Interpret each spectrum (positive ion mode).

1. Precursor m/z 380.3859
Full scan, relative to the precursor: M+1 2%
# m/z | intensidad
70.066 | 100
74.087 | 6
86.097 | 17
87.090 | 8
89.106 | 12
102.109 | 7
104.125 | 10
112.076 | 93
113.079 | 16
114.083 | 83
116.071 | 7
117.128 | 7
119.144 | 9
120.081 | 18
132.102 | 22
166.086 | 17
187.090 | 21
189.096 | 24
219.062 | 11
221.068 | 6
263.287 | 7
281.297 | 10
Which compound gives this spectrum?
Fragments with one fitting formula: 132.102 C6H14NO2+, 120.081 C8H10N+, 117.128 C7H17O+, 116.071 C5H10NO2+, 112.076 C6H10NO+, 86.097 C5H12N+, 70.066 C4H8N+. Commonly read as 120.081 (phenylalanine immonium), 86.097 (leucine or isoleucine immonium), 70.066 (proline immonium), though other structures fit. Elutes at 193 s. CE 30.

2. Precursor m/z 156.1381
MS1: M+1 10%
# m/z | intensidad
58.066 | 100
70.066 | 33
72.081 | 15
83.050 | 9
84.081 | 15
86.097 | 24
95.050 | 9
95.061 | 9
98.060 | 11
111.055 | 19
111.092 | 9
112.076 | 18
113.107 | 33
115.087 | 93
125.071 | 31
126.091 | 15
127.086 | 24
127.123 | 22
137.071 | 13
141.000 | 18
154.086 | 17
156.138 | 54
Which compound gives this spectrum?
Likely formula C9H17NO ([M+H]+, ion C9H18NO+). Elutes at 193 s. CE 30.

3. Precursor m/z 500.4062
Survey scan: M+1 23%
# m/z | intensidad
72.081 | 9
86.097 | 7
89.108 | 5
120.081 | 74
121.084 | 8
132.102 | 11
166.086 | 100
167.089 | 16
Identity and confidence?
Fragments with one fitting formula: 132.102 C6H14NO2+, 120.081 C8H10N+, 86.097 C5H12N+, 72.081 C4H10N+. Commonly read as 120.081 (phenylalanine immonium), though other structures fit. Formula candidates: C27H54N3O5+ 0.29. Elutes at 195 s. CE 30.

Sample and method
Organism or sample type: Mus musculus gut microbiota
Mass spectrometer: Thermo Q Exactive Orbitrap
Sample metadata: time: 24 h; material: culture medium of fecal microbiota; method: HILIC positive mode; treatment: 13C-cellulose; dose: 4 g/L; matrix: Media
Dataset: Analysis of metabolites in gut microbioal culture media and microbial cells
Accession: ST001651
